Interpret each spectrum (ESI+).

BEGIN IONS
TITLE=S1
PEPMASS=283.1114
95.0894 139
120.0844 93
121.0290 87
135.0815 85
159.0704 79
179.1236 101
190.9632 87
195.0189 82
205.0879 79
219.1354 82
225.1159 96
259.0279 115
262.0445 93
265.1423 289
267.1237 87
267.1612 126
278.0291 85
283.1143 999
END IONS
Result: Unassigned. Retention 2.4 min.

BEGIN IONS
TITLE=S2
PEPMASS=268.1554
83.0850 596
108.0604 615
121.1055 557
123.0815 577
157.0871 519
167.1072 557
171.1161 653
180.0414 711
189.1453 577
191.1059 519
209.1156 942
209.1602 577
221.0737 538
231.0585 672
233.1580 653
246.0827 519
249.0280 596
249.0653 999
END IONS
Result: Low-mass fragments fit 83.0850 C6H11+. Retention 3.0 min.

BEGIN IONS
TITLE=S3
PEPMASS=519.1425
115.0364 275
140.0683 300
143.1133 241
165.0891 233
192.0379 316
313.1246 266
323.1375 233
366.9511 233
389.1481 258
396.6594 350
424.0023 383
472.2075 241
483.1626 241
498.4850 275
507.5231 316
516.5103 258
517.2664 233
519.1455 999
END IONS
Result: Tentative composition C23H28NaO12+. Another ion of the same compound would help confirm this. Retention 3.3 min.

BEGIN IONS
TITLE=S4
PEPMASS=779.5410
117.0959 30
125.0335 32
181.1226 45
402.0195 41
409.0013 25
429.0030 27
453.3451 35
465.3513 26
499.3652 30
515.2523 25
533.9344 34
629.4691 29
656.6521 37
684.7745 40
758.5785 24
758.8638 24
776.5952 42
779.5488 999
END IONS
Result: Tentative composition C39H80NaO13+. Another ion of the same compound would help confirm this. Retention 7.5 min.

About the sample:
Sample origin: Homo sapiens
MS platform: maXis
Run details: method: reverse phase C18, positive ESI, Maxis Impact II; clinical group: healthy; material: skin swab, lower back; time: Week 4
Study: Lululemon clothes study
Repository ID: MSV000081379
